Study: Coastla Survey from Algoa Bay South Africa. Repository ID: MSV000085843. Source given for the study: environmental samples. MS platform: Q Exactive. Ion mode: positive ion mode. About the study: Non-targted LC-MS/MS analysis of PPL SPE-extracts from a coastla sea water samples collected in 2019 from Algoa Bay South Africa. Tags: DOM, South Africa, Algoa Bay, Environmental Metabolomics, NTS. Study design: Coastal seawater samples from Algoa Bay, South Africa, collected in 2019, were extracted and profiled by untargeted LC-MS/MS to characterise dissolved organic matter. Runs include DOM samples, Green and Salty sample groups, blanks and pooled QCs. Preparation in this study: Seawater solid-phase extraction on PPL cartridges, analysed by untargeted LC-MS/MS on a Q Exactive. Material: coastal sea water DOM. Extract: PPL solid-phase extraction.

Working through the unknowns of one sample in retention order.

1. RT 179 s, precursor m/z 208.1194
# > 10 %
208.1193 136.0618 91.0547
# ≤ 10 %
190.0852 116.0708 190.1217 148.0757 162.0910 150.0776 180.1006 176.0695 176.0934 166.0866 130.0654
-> Candidate ion formulas, none certain: C9H14N5O+, score 0.79. If C9H14N5O+: fragments: 150.0776 C6H8N5+, 136.0618 C5H6N5+.

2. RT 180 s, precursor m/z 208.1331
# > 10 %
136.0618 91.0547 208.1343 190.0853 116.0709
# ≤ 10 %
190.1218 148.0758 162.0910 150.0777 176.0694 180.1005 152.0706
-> Composition C12H18NO2+; not identified further.

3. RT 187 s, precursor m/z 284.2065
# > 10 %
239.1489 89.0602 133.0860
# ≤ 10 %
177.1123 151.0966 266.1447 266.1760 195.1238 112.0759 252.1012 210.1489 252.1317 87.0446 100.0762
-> [M+NH4]+ of C12H26O6; best candidate, uncertain: 3,6,9,12,15-Pentaoxaheptadecan-1-ol, CCOCCOCCOCCOCCOCCO. Class: Organooxygen compounds.
Fragment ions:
  89.0602 C4H9O2+ (loss of C8H21NO4)
  133.0860 C6H13O3+ (loss of C6H17NO3)
  151.0966 C6H15O4+ (loss of C6H15NO2)
  239.1489 C10H23O6+ (loss of C2H7N)
Ranked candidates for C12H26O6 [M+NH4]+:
  3,6,9,12,15-Pentaoxaheptadecan-1-ol, CCOCCOCCOCCOCCOCCO: 53%
  not listed: 47%

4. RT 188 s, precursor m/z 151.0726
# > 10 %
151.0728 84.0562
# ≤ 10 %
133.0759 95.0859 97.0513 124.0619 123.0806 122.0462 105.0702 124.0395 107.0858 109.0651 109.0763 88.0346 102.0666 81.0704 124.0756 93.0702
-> Ion formula probably C5H7N6+. Possibly formed in the source.
Fragment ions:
  84.0562 C3H6N3+ (loss of C2HN3)
  151.0728 C5H7N6+ precursor

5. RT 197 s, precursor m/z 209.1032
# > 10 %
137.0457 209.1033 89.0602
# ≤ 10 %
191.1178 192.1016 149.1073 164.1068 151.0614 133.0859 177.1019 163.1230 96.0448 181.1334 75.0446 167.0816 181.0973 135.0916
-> Ion formula probably C9H13N4O2+.
Fragment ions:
  137.0457 C5H5N4O+ (loss of C4H8O)
  151.0614 C6H7N4O+ (loss of C3H6O)
  209.1033 C9H13N4O2+ precursor

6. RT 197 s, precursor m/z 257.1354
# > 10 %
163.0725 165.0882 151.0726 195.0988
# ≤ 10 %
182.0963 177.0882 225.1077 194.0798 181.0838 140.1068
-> No annotation.

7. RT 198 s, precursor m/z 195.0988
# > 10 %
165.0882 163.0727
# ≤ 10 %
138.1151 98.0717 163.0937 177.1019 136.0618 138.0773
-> Precursor loses CH2O to 165.0882, CH4O to 163.0727.

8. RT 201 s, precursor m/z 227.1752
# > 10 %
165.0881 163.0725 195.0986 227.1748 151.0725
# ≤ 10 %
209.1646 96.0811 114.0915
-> Ion formula probably C12H23N2O2+. This scan alone may not settle the call. Some main peaks are unassigned, so the spectrum may be mixed.

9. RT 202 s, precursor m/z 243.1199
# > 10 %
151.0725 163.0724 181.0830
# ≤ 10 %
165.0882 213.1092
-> Ion formula probably C8H15N6O3+.
Fragment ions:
  163.0724 C6H7N6+ (loss of C2H8O3)
  181.0830 C6H9N6O+ (loss of C2H6O2)

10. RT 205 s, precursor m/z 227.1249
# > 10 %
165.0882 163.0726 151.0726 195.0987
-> Ion formula probably C8H15N6O2+. This ion alone may not settle the call.
Fragment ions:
  163.0726 C6H7N6+ (loss of C2H8O2)
  165.0882 C6H9N6+ (loss of C2H6O2)
  195.0987 C7H11N6O+ (loss of CH4O)

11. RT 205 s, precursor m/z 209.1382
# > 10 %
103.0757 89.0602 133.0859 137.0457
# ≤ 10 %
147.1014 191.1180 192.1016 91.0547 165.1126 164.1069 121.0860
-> [M+H]+ of C9H20O5, probably COCCOCCOCCOCCO. Class: Organooxygen compounds.
Fragment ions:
  89.0602 C4H9O2+ (loss of C5H12O3)
  103.0757 C5H11O2+ from *CCOCCOC
  133.0859 C6H13O3+ (loss of C3H8O2)
  147.1014 C7H15O3+ from *CCOCCOCCOC
Ranked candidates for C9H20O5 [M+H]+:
  COCCOCCOCCOCCO: 82%
  not listed: 18%

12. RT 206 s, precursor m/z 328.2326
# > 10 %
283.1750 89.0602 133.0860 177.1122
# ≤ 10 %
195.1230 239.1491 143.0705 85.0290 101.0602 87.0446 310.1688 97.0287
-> [M+NH4]+ of C14H30O7; best candidate, uncertain: CCOCCOCCOCCOCCOCCOCCO. Class: Organooxygen compounds.
Fragment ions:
  89.0602 C4H9O2+
  133.0860 C6H13O3+ (loss of C8H21NO4)
  177.1122 C8H17O4+ (loss of C6H17NO3)
  195.1230 C8H19O5+ (loss of C6H15NO2)
  239.1491 C10H23O6+ (loss of C4H11NO)
  283.1750 C12H27O7+ (loss of C2H7N)
Ranked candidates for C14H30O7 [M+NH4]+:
  CCOCCOCCOCCOCCOCCOCCO: 62%
  not listed: 38%

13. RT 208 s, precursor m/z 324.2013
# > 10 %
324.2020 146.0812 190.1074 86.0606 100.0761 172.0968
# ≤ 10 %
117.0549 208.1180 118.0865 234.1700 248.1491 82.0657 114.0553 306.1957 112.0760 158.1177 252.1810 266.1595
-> C14H30NO7+; most likely C14H29NO7 as [M+H]+. No structure assigned.
Fragment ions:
  82.0657 C5H8N+
  86.0606 C4H8NO+
  100.0761 C5H10NO+
  114.0553 C5H8NO2+
  117.0549 C5H9O3+
  118.0865 C5H12NO2+
  146.0812 C6H12NO3+ (loss of C8H18O4)
  172.0968 C8H14NO3+ (loss of C6H16O4)
  190.1074 C8H16NO4+ (loss of C6H14O3)
  208.1180 C8H18NO5+ (loss of C6H12O2)
  234.1700 C11H24NO4+ (loss of C3H6O3)
  248.1491 C11H22NO5+ (loss of C3H8O2)
  324.2020 C14H30NO7+ precursor

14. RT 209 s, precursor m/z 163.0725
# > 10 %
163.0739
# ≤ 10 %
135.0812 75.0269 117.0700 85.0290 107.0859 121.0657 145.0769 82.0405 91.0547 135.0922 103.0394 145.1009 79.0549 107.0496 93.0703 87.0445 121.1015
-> Low-mass fragments fit 107.0859 C8H11+, 107.0496 C7H7O+, 103.0394 C4H7O3+, 93.0703 C7H9+, 91.0547 C7H7+, 87.0445 C4H7O2+. Commonly read as 91.0547 (benzyl or tropylium), though other structures fit.

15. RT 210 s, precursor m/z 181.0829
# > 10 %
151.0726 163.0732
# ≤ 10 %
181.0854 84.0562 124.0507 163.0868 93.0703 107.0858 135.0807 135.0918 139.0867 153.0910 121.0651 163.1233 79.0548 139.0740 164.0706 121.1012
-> Ion formula probably C8H14NaO3+. Possibly formed in the source.
Fragment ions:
  93.0703 C7H9+ (loss of CH5NaO3)
  107.0858 C8H11+ (loss of H3NaO3)
  151.0726 C7H12NaO2+ (loss of CH2O)
  163.0732 C8H12NaO2+ (loss of H2O)
  181.0854 C8H14NaO3+ precursor

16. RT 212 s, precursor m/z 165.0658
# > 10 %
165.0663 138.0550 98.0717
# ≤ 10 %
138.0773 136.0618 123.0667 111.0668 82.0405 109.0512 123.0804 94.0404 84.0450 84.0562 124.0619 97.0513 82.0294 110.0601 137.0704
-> Ion formula probably C8H9N2O2+. This spectrum alone may not be enough to confirm it.

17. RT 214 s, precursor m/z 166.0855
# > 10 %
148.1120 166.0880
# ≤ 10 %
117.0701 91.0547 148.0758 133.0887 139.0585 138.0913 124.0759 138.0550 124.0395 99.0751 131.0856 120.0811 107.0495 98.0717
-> Ion formula probably C9H12NO2+. Some main peaks are unassigned, so the spectrum may be mixed.

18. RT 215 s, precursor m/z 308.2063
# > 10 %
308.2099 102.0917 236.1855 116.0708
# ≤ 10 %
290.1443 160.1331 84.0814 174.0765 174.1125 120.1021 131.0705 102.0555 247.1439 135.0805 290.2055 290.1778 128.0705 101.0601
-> Candidate ion formulas, none certain: C14H30NO6+, score 0.80. Top candidate: [M+H]+ of C14H29NO6. If C14H30NO6+: peaks explained: 236.1855 C11H26NO4+, 174.1125 C8H16NO3+, 160.1331 C8H18NO2+, 135.0805 C9H11O+, 131.0705 C6H11O3+, 128.0705 C6H10NO2+, 120.1021 C5H14NO2+, 116.0708 C5H10NO2+, 102.0917 C5H12NO+, 102.0555 C4H8NO2+, 84.0814 C5H10N+.

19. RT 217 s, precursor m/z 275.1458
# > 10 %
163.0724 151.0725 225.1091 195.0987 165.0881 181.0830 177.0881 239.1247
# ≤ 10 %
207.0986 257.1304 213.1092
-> Ion formula probably C9H19N6O4+.
Fragment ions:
  163.0724 C6H7N6+ (loss of C3H12O4)
  165.0881 C6H9N6+ (loss of C3H10O4)
  177.0881 C7H9N6+ (loss of C2H10O4)
  181.0830 C6H9N6O+ (loss of C3H10O3)
  195.0987 C7H11N6O+ (loss of C2H8O3)
  207.0986 C8H11N6O+ (loss of CH8O3)
  225.1091 C8H13N6O2+ (loss of CH6O2)
  239.1247 C9H15N6O2+ (loss of 2 H2O)
Ranked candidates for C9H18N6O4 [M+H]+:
  COCN(CO)c1nc(N)nc(N(CO)COC)n1 (in silico): 9%
  COCN(COC)c1nc(N)nc(N(CO)CO)n1: 7%
  COCNc1nc(NCOC)nc(N(CO)CO)n1: 4%
  not listed: 80%

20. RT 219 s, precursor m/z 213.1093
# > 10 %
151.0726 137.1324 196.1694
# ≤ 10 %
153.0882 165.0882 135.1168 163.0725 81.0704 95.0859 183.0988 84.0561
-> Not annotated.

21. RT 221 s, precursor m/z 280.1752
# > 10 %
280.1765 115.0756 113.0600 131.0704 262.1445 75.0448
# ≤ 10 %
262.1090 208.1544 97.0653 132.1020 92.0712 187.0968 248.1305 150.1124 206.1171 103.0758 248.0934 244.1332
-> Ion formula probably C12H26NO6+.
Fragment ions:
  75.0448 C3H7O2+
  92.0712 C3H10NO2+ (loss of C9H16O4)
  97.0653 C6H9O+ (loss of C6H17NO5)
  103.0758 C5H11O2+ (loss of C7H15NO4)
  113.0600 C6H9O2+ (loss of C6H17NO4)
  115.0756 C6H11O2+ (loss of C6H15NO4)
  131.0704 C6H11O3+ (loss of C6H15NO3)
  132.1020 C6H14NO2+ (loss of C6H12O4)
  150.1124 C6H16NO3+ (loss of C6H10O3)
  187.0968 C9H15O4+ (loss of C3H11NO2)
  208.1544 C9H22NO4+ (loss of C3H4O2)
  280.1765 C12H26NO6+ precursor

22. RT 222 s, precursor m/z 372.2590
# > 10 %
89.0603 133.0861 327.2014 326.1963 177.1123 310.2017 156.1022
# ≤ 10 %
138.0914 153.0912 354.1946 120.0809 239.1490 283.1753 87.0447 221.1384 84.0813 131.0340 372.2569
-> C16H38NO8+; most likely C16H34O8 as [M+NH4]+. No structure assigned. Class: Organooxygen compounds. This scan alone may not settle the call.
Fragment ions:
  87.0447 C4H7O2+
  89.0603 C4H9O2+
  131.0340 C5H7O4+
  133.0861 C6H13O3+
  153.0912 C9H13O2+
  156.1022 C8H14NO2+
  177.1123 C8H17O4+ (loss of C8H21NO4)
  239.1490 C10H23O6+ (loss of C6H15NO2)
  283.1753 C12H27O7+ (loss of C4H11NO)
  327.2014 C14H31O8+ (loss of C2H7N)
  372.2569 C16H38NO8+ precursor
Ranked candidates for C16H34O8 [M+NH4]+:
  CCOCCOCCOCCOCCOCCOCCOCCO: 16%
  not listed: 84%

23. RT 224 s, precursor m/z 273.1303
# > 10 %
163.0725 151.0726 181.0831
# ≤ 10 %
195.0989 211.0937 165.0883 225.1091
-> Not annotated.

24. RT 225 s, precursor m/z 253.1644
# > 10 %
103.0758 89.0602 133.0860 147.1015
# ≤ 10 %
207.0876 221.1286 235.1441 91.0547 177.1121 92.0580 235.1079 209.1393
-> Low-mass fragments fit 147.1015 C7H15O3+, 133.0860 C6H13O3+, 103.0758 C5H11O2+. Commonly read as 133.0860 (polyethylene glycol unit), though other structures fit.

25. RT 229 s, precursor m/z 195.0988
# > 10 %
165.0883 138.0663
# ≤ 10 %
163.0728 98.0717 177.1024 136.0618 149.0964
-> Ion formula probably C9H16NaO3+. This spectrum alone may not be enough to confirm it.
Fragment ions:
  163.0728 C8H12NaO2+ (loss of CH4O)
  165.0883 C8H14NaO2+ (loss of CH2O)
